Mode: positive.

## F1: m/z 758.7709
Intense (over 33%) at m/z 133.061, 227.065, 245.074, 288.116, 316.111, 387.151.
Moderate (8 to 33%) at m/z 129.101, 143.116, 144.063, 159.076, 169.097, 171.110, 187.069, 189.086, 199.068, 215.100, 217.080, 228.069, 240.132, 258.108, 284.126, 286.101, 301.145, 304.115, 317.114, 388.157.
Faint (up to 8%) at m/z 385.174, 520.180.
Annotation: Small ions: 144.063 C6H10NO3+, 129.101 C6H13N2O+. It comes off at 3.1 min.

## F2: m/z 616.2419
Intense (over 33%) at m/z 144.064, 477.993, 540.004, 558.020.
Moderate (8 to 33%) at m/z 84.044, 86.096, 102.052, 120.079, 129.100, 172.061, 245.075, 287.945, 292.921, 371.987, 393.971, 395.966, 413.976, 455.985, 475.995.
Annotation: Small ions: 144.064 C6H10NO3+, 120.079 C8H10N+, 86.096 C5H12N+, 84.044 C4H6NO+. Possible markers: 84.044 (glutamate or glutamine fragment). It comes off at 3.5 min.

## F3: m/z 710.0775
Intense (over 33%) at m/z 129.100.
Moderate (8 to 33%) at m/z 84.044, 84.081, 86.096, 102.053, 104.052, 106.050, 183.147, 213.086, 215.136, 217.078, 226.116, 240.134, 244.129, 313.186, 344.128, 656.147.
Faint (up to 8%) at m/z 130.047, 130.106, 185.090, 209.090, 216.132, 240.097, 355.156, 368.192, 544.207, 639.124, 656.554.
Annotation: Small ions: 102.053 C4H8NO2+, 86.096 C5H12N+, 84.081 C5H10N+, 84.044 C4H6NO+. Possible markers: 84.081 (lysine or pipecolate immonium). It comes off at 3.8 min.

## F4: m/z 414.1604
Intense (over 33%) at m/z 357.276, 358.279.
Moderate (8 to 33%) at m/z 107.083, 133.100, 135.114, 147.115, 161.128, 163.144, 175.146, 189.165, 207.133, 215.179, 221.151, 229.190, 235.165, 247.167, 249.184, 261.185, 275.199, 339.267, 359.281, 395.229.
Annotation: Small ions: 147.115 C11H15+, 133.100 C10H13+. It comes off at 6.0 min.

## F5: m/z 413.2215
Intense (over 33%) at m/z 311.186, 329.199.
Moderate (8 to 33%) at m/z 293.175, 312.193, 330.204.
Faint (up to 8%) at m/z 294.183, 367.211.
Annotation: Ranked ion formulas (unconfirmed): C27H29N2O2+ (100% of fragment height). If right, neutral C27H28N2O2, [M+H]+. If C27H29N2O2+: assigned ions: 367.211 C26H27N2+, 329.199 C23H25N2+, 294.183 C20H24NO+. It comes off at 7.4 min.

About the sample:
Species: Mus musculus
Acquired on: impact
This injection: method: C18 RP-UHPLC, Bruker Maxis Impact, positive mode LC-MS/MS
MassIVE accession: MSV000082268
